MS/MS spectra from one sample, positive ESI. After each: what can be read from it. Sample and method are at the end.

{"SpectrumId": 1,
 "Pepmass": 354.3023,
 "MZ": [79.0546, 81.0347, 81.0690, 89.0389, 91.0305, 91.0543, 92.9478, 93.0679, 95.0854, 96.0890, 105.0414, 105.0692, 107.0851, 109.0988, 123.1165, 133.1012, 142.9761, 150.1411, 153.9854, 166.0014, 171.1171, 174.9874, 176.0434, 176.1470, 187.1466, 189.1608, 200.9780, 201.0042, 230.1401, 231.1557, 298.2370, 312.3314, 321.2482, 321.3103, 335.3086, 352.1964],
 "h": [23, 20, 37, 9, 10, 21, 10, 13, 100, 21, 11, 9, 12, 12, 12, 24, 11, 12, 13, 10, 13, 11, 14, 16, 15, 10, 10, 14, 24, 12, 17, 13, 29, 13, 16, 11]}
Best ion formula, uncertain: C21H40NO3+. Estimated probability 0.68. Retention time: 242 s.
Peaks: 298.2370 = C17H32NO3+ (loss of C4H8) | 187.1466 = C14H19+ | 171.1171 = C13H15+ | 133.1012 = C10H13+ | 123.1165 = C9H15+ | 107.0851 = C8H11+ | 105.0692 = C8H9+ | 95.0854 = C7H11+ | 91.0543 = C7H7+ | 89.0389 = C7H5+ | 81.0690 = C6H9+ | 81.0347 = C5H5O+ | 79.0546 = C6H7+

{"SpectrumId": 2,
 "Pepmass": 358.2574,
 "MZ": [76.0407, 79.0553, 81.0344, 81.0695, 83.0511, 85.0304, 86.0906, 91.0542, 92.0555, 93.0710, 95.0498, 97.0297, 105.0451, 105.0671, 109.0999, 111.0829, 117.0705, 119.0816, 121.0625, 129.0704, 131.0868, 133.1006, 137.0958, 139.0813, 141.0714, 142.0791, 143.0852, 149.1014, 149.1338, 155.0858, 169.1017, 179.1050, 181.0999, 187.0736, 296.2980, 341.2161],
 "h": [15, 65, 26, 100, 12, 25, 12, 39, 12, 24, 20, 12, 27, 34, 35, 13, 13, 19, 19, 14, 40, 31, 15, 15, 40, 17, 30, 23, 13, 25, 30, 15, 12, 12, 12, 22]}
Best ion formula, uncertain: C19H36NO5+. This scan alone may not settle the call. Estimated probability 0.77. Retention time: 201 s.
Peaks: 187.0736 = C12H11O2+ | 181.0999 = C14H13+ | 179.1050 = C11H15O2+ | 169.1017 = C13H13+ | 155.0858 = C12H11+ | 149.1338 = C11H17+ | 143.0852 = C11H11+ | 141.0714 = C11H9+ | 137.0958 = C9H13O+ | 133.1006 = C10H13+ | 131.0868 = C10H11+ | 129.0704 = C10H9+ | 117.0705 = C9H9+ | 109.0999 = C8H13+ | 97.0297 = C5H5O2+ | 95.0498 = C6H7O+ | 93.0710 = C7H9+ | 91.0542 = C7H7+ | 81.0695 = C6H9+ | 81.0344 = C5H5O+ | 79.0553 = C6H7+ | 76.0407 = C2H6NO2+

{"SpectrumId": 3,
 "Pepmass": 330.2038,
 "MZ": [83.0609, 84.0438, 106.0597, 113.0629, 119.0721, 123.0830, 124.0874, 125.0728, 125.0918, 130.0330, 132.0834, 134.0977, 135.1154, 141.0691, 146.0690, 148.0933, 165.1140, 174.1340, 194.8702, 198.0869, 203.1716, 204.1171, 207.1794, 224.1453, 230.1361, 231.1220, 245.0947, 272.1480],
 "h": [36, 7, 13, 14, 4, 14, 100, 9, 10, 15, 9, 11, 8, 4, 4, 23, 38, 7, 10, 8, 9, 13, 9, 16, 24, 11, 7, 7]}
By mass alone: 125.0728 C6H9N2O+, 83.0609 C4H7N2+. Retention time: 358 s.

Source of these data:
Organism: Mus musculus
Mass spectrometer: maXis
Study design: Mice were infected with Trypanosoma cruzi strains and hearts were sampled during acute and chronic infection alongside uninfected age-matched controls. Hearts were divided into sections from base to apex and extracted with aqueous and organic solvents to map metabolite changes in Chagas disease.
Health: uninfected control
Material: heart tissue
Project: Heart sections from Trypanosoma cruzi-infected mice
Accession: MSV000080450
